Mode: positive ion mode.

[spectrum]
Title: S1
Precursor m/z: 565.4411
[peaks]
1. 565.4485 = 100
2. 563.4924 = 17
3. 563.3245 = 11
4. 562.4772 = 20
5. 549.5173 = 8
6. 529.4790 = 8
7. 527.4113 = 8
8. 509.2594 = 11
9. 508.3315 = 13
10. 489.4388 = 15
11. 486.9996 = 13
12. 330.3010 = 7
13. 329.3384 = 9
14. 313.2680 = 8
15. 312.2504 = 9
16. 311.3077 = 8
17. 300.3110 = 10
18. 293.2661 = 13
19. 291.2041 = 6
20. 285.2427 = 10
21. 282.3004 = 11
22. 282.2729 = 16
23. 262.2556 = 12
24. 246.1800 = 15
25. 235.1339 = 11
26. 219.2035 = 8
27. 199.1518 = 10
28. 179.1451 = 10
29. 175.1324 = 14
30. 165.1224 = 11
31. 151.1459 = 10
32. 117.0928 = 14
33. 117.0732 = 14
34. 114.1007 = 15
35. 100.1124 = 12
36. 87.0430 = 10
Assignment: Small ions: 165.1224 C6H17N2O3+, 100.1124 C6H14N+, 87.0430 C4H7O2+. No formula scored well. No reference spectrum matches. tR 9.3 min.

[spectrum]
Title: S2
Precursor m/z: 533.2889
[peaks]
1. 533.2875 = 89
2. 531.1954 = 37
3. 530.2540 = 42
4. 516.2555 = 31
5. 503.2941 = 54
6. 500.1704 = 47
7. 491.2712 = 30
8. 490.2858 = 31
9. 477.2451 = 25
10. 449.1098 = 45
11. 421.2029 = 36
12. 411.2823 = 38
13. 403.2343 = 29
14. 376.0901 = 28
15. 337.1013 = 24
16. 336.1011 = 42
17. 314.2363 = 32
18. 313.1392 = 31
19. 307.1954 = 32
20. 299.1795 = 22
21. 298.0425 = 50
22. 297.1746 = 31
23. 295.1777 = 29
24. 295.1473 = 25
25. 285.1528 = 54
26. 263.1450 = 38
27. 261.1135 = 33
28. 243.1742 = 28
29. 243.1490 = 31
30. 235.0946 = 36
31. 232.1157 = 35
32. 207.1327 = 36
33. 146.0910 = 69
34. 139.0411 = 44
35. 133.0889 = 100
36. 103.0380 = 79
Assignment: Losses from the precursor: HNCO to 490.2858. Small ions: 146.0910 C5H12N3O2+, 103.0380 C4H7O3+. No formula scored well. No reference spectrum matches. tR 4.1 min.

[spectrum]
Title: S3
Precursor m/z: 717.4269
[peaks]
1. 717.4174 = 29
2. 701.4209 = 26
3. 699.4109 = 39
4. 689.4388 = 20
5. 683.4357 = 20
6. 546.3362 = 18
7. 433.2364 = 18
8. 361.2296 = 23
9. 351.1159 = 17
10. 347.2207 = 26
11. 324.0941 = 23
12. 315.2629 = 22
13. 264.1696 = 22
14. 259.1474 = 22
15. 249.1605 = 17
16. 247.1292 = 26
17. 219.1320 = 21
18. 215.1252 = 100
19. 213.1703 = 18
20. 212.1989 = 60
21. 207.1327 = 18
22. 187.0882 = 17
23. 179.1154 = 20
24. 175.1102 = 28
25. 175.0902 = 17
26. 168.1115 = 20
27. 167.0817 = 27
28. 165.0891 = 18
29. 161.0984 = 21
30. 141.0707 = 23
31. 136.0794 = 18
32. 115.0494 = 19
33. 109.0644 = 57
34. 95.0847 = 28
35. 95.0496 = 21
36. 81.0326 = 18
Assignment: Losses from the precursor: H2S to 683.4357. Small ions: 141.0707 C11H9+, 115.0494 C4H7N2O2+. No formula scored well. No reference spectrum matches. tR 4.0 min.

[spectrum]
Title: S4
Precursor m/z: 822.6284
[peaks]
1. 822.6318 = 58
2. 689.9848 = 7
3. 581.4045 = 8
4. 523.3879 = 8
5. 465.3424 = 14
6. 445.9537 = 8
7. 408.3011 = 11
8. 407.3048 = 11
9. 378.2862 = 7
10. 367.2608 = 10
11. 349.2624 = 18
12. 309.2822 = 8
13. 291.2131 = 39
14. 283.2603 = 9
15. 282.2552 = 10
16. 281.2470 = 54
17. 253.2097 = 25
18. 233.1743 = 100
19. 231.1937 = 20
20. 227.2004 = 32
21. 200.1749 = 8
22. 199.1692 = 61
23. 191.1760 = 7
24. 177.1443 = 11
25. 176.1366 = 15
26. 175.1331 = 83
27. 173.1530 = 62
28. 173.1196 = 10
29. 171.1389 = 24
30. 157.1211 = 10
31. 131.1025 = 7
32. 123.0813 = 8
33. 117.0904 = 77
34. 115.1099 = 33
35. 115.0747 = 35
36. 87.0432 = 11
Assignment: Small ions: 171.1389 C10H19O2+, 123.0813 C8H11O+, 87.0432 C4H7O2+. No formula scored well. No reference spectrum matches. tR 9.1 min.

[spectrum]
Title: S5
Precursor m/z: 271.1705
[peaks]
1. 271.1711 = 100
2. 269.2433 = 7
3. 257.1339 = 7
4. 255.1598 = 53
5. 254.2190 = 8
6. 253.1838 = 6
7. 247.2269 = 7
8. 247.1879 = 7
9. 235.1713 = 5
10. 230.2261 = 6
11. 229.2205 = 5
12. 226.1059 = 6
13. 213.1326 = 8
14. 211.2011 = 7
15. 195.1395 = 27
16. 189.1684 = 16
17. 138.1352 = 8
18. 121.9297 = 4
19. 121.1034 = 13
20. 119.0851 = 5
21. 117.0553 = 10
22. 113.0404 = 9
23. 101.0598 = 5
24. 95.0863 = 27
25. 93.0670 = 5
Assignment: Small ions: 119.0851 C9H11+, 95.0863 C7H11+. No formula scored well. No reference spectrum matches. tR 4.5 min.

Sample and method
Organism or sample type: Homo sapiens
Mass spectrometer: maXis
Preparation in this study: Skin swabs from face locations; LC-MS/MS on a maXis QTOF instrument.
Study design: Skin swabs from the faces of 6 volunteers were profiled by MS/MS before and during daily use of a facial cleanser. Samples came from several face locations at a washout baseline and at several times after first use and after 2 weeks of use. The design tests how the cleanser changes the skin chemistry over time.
Sample: time: day 14, 4 hours after use; treatment: Colgate facial cleanser; material: facial skin swab
Dataset: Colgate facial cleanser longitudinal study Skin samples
Keywords: Facial cleanser, skin, temporal
Repository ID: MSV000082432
